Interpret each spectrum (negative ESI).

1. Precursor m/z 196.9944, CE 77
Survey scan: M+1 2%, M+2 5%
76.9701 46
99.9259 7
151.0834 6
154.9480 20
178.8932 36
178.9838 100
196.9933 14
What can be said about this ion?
Likely inorganic or metal-containing ion. Confidence 0.80. RT 17.0 min.

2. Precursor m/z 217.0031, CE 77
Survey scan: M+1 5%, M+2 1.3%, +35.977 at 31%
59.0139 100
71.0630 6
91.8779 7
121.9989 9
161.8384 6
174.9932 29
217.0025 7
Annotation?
Candidate ion formulas, none certain: C4H11O6P2- 0.13. Neutral losses: C2H2O to 174.9932. RT 17.0 min.

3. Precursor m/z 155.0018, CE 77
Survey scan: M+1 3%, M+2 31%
59.0139 60 C2H3O2- loss of CH4O3S
76.9704 100 CHO2S- loss of C2H6O3
81.8876 43
129.1568 40
What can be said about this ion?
Best ion formula, uncertain: C3H7O5S-. Confidence 0.60. RT 17.0 min.

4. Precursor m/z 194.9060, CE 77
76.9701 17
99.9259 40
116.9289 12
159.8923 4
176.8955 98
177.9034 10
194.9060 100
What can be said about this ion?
Likely inorganic or metal-containing ion. Confidence 0.80. RT 17.0 min.

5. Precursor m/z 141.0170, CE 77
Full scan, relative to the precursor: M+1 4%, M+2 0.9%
59.0139 100 C2H3O2- loss of C2H3NaO2
Best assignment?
Best ion formula, uncertain: C4H6NaO4-. This ion alone may not settle the call. Confidence 0.88. RT 17.0 min.

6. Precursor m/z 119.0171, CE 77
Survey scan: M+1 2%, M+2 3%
59.9675 11
60.9752 16 CHOS- loss of C3H6O
76.9701 72 CHO2S- loss of C3H6
101.0068 8 C4H5OS- loss of H2O
119.0171 100 C4H7O2S- precursor
Best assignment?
Best ion formula, uncertain: C4H7O2S-. Confidence 0.51. RT 17.0 min.

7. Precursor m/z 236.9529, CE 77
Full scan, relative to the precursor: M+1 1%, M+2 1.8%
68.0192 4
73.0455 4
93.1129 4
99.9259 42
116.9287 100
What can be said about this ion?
Likely inorganic or metal-containing ion. Confidence 0.65. RT 17.0 min.

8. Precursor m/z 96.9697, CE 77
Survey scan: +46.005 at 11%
42.0634 8
60.0118 7
78.9591 100 CClO2- loss of H2O
96.9699 24 CH2ClO3- precursor
What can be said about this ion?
Best ion formula, uncertain: CH2ClO3-. This scan alone may not settle the call. Confidence 0.89. RT 17.0 min.
Chance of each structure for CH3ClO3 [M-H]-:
chloromethanetriol, OC(O)(O)Cl: 23%
something else: 77%

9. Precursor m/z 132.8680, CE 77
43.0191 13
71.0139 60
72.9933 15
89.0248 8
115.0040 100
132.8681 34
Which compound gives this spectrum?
Not annotated. The spectrum may be mixed. RT 17.0 min.

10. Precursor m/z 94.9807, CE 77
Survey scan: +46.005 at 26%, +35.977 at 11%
41.0701 6
59.9680 7
76.9701 100 CHO2S- loss of H2O
94.9807 43 CH3O3S- precursor
What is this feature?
The ion is CH3O3S-. This scan alone may not settle the call. Confidence 0.90. RT 16.9 min.
Chance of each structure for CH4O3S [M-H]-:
Methanesulfonic acid, CS(=O)(=O)O: 23%
C=S(=O)(O)O: 3%
something else: 74%

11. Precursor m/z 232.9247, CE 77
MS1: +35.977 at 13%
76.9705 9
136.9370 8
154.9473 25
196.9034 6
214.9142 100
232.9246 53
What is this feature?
Likely inorganic or metal-containing ion. Confidence 0.80. RT 17.0 min.

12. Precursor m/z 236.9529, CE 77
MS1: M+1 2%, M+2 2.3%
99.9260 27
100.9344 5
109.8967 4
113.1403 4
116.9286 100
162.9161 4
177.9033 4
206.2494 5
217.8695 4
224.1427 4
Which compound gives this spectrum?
Likely inorganic or metal-containing ion. This scan alone may not settle the call. Confidence 0.78. RT 16.9 min.

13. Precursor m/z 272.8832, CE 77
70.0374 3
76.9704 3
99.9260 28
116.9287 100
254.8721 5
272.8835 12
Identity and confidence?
Likely inorganic or metal-containing ion. This scan alone may not settle the call. Confidence 0.78. RT 16.9 min.

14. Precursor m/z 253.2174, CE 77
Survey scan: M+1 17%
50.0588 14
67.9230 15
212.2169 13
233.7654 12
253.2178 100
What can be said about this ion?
The ion is C16H29O2-. RT 17.0 min.

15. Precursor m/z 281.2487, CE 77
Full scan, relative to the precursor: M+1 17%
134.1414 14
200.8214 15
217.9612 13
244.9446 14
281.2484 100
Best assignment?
The ion is C18H33O2-. RT 17.0 min.

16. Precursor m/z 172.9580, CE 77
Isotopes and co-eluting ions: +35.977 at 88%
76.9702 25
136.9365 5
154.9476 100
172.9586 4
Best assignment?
Candidate ion formulas, none certain: C5H2ClN2OS- 0.50. Neutral losses: H2O to 154.9476. RT 17.0 min.

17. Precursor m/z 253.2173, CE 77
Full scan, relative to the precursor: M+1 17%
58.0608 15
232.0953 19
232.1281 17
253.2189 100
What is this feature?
The ion is C16H29O2-. RT 16.9 min.

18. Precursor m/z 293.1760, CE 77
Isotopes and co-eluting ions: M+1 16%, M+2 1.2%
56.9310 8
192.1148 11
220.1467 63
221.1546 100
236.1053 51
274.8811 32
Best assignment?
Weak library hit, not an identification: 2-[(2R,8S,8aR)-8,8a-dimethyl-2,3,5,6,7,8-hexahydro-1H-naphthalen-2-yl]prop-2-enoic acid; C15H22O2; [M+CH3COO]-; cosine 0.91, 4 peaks. Candidate ion formulas, none certain: C17H25O4- 0.89. RT 17.0 min.

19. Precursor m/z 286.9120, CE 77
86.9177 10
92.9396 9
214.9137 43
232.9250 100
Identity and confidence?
Likely inorganic or metal-containing ion. Confidence 0.65. RT 16.9 min.

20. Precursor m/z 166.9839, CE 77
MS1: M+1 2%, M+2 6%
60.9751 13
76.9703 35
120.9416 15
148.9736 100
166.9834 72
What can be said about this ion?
Likely inorganic or metal-containing ion. Confidence 0.80. RT 17.0 min.

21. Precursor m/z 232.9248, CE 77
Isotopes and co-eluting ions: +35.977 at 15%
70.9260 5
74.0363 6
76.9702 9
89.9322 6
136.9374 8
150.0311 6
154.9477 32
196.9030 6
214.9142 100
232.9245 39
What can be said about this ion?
Likely inorganic or metal-containing ion. Confidence 0.80. RT 17.0 min.

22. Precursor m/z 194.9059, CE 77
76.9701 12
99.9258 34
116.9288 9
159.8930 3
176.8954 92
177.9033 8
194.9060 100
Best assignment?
Likely inorganic or metal-containing ion. Confidence 0.80. RT 17.0 min.

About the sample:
Mass spectrometer: Thermo Orbitrap Exploris 240
Preparation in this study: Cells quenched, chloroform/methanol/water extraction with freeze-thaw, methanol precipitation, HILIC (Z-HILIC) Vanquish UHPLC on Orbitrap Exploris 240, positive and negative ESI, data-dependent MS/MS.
Run type: pooled QC
Sample metadata: material: Bacterial cells
Study: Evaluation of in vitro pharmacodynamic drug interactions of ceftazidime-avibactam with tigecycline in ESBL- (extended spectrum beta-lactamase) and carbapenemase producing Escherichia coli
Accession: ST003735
